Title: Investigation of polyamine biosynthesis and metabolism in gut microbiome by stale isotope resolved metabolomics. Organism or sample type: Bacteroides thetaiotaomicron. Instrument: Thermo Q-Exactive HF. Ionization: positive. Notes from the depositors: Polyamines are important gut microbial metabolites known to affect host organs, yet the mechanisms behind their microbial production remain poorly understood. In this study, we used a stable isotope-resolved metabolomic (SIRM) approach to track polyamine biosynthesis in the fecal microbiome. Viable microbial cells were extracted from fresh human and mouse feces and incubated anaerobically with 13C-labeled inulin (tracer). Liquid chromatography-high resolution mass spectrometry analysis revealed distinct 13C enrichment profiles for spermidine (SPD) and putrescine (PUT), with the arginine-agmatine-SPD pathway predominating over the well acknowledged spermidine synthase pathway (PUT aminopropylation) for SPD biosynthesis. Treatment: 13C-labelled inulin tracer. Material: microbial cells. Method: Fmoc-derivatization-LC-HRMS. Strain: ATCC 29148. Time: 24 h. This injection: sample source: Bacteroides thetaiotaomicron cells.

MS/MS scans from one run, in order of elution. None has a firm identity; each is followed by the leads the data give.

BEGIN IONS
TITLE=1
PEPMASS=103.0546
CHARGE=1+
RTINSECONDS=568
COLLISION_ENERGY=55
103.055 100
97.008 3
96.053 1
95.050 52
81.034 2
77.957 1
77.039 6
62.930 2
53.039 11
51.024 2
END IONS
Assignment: Composition C8H7+; not identified further.

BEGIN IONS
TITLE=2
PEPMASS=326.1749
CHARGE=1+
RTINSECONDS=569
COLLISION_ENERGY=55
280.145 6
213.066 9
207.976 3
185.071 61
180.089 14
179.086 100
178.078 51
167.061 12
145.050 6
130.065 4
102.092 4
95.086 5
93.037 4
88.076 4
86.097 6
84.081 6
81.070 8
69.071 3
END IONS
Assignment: Fragments with one fitting formula: 86.097 C5H12N+, 84.081 C5H10N+, 81.070 C6H9+. Formula: undetermined. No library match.

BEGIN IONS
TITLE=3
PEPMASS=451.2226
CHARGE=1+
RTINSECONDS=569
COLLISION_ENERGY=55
180.089 7
179.086 100 C14H11+
178.078 43 C14H10+•
116.071 26 C5H10NO2+
86.097 9 C5H12N+
70.066 23 C4H8N+
END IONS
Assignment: Tentatively CC(C)CC(NC(=O)OCC1c2ccccc2-c2ccccc21)C(=O)N1CCCC1C(=O)O or a related isomer (C26H30N2O5, [M+H]+).
Chance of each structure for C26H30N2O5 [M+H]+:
  CC(C)CC(NC(=O)OCC1c2ccccc2-c2ccccc21)C(=O)N1CCCC1C(=O)O, p=0.08
  CCC(C)C(NC(=O)OCC1c2ccccc2-c2ccccc21)C(=O)N1CCCC1C(=O)O, p=0.04
  not listed, p=0.88

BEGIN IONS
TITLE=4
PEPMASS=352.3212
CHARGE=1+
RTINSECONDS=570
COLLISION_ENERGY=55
228.067 10
180.089 10
179.086 100
178.078 49
109.102 15 C8H13+
107.086 10 C8H11+
95.086 34 C7H11+
93.070 13 C7H9+
91.055 13 C7H7+
84.081 12
83.086 12 C6H11+
81.071 39 C6H9+
79.055 10 C6H7+
77.042 10
69.071 17 C5H9+
67.055 33 C5H7+
57.071 13 C4H9+
55.055 13 C4H7+
END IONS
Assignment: C22H42NO2+; most likely C22H38O2 as [M+NH4]+. No structure assigned.

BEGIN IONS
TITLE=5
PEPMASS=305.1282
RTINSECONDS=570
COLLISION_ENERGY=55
180.089 7
179.086 100 C14H11+
178.078 69 C14H10+•
83.061 9 C4H7N2+
END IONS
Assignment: Best ion formula, uncertain: C19H17N2O2+. Possibly formed in the source.

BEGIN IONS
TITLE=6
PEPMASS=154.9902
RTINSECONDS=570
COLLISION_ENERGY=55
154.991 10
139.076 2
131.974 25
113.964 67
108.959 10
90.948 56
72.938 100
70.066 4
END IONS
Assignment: Reads as inorganic or metal-containing ion.

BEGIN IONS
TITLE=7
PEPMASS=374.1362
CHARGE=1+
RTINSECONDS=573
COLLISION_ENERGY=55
326.342 48
304.877 11
202.764 7
180.089 13
179.086 83 C14H11+
178.078 44 C14H10+•
145.049 3
135.092 14
122.082 4
118.087 20 C5H12NO2+
88.076 100 C4H10NO+
74.061 11 C3H8NO+
71.086 8 C5H11+
70.066 5 C4H8N+
65.883 3
58.066 8 C3H8N+
57.071 8 C4H9+
56.050 17 C3H6N+
END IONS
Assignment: C21H21NNaO4+; most likely C21H21NO4 as [M+Na]+. No structure assigned. This ion alone may not settle the call.

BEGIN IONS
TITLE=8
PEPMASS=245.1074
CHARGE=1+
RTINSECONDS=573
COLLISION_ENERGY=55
245.108 100 C17H13N2+ precursor
243.092 4
239.977 3
218.097 21 C16H12N+ (HCN lost)
217.089 12 C16H11N+•
205.229 3
180.089 3
179.086 10 C14H11+ (C3H2N2 lost)
178.078 11 C14H10+•
167.061 4 C11H7N2+ (C6H6 lost)
154.074 4
130.065 5 C9H8N+
120.081 13
107.050 8
98.061 5
91.055 5 C7H7+
84.081 11
70.066 6
END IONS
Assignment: Best ion formula, uncertain: C17H13N2+.

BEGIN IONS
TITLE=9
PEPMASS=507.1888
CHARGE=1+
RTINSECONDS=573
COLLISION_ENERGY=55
501.262 4
493.543 4
362.078 4
360.122 4 C20H19NNaO4+
304.874 11
216.034 5
188.068 5 C9H11NNaO2+
186.213 5
180.089 15
179.086 100 C14H11+
178.078 68 C14H10+•
165.070 7 C13H9+
138.055 5 C7H8NO2+
130.066 4 C9H8N+
122.960 4
84.081 6 C5H10N+
70.066 4 C4H8N+
59.070 4
END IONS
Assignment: Tentatively O=C(NC(Cc1ccccc1)C(=O)N1CCCC1C(=O)O)OCC1c2ccccc2-c2ccccc21 or a related isomer (C29H28N2O5, [M+Na]+). Class: Carboxylic acids and derivatives. This ion alone may not settle the call.

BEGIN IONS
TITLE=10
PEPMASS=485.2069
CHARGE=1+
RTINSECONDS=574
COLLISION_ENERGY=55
180.089 8
179.086 100 C14H11+
178.078 48 C14H10+•
146.060 3
120.081 35 C8H10N+
116.071 25 C5H10NO2+
70.066 23 C4H8N+
END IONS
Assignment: [M+H]+ of C29H28N2O5; probably O=C(NC(Cc1ccccc1)C(=O)N1CCCC1C(=O)O)OCC1c2ccccc2-c2ccccc21 or a near isomer.
Chance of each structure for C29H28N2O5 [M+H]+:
  O=C(NC(Cc1ccccc1)C(=O)N1CCCC1C(=O)O)OCC1c2ccccc2-c2ccccc21, p=0.72
  C=CCC(NC(=O)C(Cc1ccccc1)NC(=O)OCC1c2ccccc2-c2ccccc21)C(=O)O, p=0.04
  not listed, p=0.24

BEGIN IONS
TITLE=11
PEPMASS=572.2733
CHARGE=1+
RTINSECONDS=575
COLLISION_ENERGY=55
362.136 6 C17H20N3O6+
263.068 4 C15H12NaO3+
253.152 5 C11H22N2NaO3+
241.053 3
180.089 13
179.086 100 C14H11+
178.078 68 C14H10+•
177.022 3
166.073 4
165.070 19 C13H9+
140.069 3
138.053 8 C5H9NNaO2+
136.076 3
130.065 2
121.065 7 C8H9O+
108.058 9
107.050 7 C7H7O+
56.966 3
END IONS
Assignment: C31H39N3NaO6+; most likely C31H39N3O6 as [M+Na]+. No structure assigned. This ion alone may not settle the call.

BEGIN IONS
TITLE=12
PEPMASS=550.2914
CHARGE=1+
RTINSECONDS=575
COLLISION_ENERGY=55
180.089 8
179.086 100 C14H11+
178.078 34 C14H10+•
116.071 17 C5H10NO2+
98.061 3
86.097 5 C5H12N+
70.066 13 C4H8N+
END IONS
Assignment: Best ion formula, uncertain: C31H40N3O6+.

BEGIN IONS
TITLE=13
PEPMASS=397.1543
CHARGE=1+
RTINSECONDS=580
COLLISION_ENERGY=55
180.089 7
179.086 100 C14H11+
178.078 56 C14H10+•
158.060 5 C10H8NO+
157.076 18 C10H9N2+
130.065 14 C9H8N+
119.086 4
118.066 17 C8H8N+
END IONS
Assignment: C25H21N2O3+; most likely C25H20N2O3 as [M+H]+. No structure assigned.
Chance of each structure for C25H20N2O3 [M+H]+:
  O=C(NCC(=O)c1c[nH]c2ccccc12)OCC1c2ccccc2-c2ccccc21 (in silico), p=0.19
  not listed, p=0.81

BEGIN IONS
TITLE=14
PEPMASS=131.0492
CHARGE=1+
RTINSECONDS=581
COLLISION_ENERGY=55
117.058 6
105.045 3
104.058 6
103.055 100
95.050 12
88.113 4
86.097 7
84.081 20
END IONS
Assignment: Losses from the precursor: CO to 103.055. Fragments with one fitting formula: 103.055 C8H7+, 95.050 C6H7O+, 84.081 C5H10N+. Formula: undetermined. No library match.

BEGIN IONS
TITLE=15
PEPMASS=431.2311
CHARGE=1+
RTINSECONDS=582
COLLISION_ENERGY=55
413.237 3
263.047 8
224.966 4
208.055 4
182.096 3
181.092 10
180.089 26
179.086 100 C14H11+
178.078 62 C14H10+•
147.063 5
146.060 6 C9H8NO+
119.086 6 C9H11+
118.065 3
104.908 11
102.092 3
99.045 4
94.066 6 C6H8N+
88.076 3
END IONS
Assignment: C25H32N2NaO3+; most likely C25H32N2O3 as [M+Na]+. No structure assigned. This ion alone may not settle the call.

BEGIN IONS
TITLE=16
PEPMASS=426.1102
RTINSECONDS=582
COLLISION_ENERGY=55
188.071 11 C11H10NO2+
179.086 100 C14H11+
178.078 42 C14H10+•
177.023 2
170.060 4 C11H8NO+
159.092 9
146.060 26 C9H8NO+
144.081 6 C10H10N+
132.081 5 C9H10N+
130.065 4 C9H8N+
118.065 8 C8H8N+
END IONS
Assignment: Tentatively Fmoc-phenylalanine, O=C(NC(Cc1ccccc1)C(=O)O)OCC1c2ccccc2-c2ccccc21 (C24H21NO4, [M+K]+). This ion alone may not settle the call.

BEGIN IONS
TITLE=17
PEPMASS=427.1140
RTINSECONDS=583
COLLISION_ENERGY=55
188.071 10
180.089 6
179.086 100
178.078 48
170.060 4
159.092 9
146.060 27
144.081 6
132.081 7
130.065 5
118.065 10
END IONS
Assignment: Ranked ion formulas (unconfirmed): C21H19N2O8+, score 0.67. Top candidate: [M+H]+ of C21H18N2O8. Under C21H19N2O8+: fragments: 188.071 C11H10NO2+, 179.086 C14H11+, 170.060 C11H8NO+, 159.092 C10H11N2+, 146.060 C9H8NO+, 144.081 C10H10N+, 132.081 C9H10N+, 130.065 C9H8N+, 118.065 C8H8N+. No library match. The spectrum may be mixed.

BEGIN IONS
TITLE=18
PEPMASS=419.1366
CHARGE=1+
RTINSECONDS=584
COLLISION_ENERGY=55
304.875 6
225.055 5 C14H9O3+
203.182 3
203.170 6
181.065 3
180.102 2
180.089 7
179.086 100 C14H11+
178.078 54 C14H10+•
177.102 3
165.070 4
153.070 4
152.071 3
134.097 11 C9H12N+
120.081 5 C8H10N+
119.086 3
80.050 3
END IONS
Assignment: C25H20N2NaO3+; most likely C25H20N2O3 as [M+Na]+. No structure assigned. This ion alone may not settle the call.

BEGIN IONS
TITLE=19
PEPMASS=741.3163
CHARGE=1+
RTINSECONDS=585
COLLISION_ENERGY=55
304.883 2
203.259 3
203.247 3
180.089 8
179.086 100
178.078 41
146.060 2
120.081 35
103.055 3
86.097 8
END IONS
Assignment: Fragments with one fitting formula: 120.081 C8H10N+, 86.097 C5H12N+. Formula: undetermined. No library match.

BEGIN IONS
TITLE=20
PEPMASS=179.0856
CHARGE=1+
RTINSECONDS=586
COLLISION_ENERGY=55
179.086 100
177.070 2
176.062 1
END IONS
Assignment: Composition C14H11+; not identified further. Possibly formed in the source.

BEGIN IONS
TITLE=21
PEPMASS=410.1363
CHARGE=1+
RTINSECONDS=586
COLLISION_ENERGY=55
304.877 22
202.247 6
202.235 32
200.226 5
180.089 12
179.086 100 C14H11+
178.078 46 C14H10+•
171.084 5
86.097 13 C5H12N+
59.952 4
END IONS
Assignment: Tentatively Fmoc-phenylalanine, O=C(NC(Cc1ccccc1)C(=O)O)OCC1c2ccccc2-c2ccccc21 (C24H21NO4, [M+Na]+). This ion alone may not settle the call.

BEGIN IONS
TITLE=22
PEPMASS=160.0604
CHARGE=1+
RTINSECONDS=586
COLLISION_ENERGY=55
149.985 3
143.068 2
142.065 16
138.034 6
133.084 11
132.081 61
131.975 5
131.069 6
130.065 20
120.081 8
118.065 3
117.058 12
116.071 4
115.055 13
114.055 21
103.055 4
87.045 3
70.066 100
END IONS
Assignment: Best ion formula, uncertain: C6H10NO4+. The call may need more than this one scan.

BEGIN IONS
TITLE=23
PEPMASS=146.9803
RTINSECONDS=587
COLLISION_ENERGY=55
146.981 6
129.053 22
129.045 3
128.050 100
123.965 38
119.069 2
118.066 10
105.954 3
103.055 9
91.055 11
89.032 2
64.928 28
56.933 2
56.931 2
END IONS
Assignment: Formula: undetermined. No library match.

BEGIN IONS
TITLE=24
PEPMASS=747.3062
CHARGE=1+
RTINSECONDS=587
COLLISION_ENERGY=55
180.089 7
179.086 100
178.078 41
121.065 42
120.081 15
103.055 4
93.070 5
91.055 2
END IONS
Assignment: Fragments with one fitting formula: 121.065 C8H9O+, 120.081 C8H10N+. Formula: undetermined. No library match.

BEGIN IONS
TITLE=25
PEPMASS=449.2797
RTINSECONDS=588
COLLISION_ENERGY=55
210.185 6 C13H24NO+
180.089 6
179.086 100 C14H11+
178.078 44 C14H10+•
165.070 5 C13H9+
95.086 3
81.071 4
69.071 2
67.055 4
56.050 3
55.055 2
END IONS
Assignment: C28H37N2O3+; most likely C28H36N2O3 as [M+H]+. No structure assigned.
